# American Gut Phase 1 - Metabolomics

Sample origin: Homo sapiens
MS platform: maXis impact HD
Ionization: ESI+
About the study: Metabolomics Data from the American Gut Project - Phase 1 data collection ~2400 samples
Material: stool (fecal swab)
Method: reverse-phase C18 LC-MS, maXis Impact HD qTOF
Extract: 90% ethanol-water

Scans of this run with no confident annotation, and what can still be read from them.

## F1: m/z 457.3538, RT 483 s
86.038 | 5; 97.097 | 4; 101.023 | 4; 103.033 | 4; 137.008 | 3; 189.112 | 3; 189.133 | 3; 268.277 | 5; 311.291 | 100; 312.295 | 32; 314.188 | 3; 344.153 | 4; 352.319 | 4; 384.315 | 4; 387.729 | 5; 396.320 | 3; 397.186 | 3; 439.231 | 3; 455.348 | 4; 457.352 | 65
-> Ion formula probably C26H49O6+. A better scan would help confirm this. Much of the strong signal is not assigned to this ion.

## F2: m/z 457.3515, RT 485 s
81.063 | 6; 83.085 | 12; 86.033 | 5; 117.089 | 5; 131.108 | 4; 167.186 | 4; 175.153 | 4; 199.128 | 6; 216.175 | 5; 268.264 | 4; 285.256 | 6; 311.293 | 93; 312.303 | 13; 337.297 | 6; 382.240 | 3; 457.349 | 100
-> Ion formula probably C26H49O6+. A better scan would help confirm this.
Fragment ions: 83.085: C6H11+ | 311.293: C20H39O2+ | 457.349: C26H49O6+ (precursor)

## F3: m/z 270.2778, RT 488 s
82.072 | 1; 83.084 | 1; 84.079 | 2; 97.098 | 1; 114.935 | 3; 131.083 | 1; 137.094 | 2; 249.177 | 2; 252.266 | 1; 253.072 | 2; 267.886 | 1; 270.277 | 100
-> Ion formula probably C17H36NO+. A better scan would help confirm this.
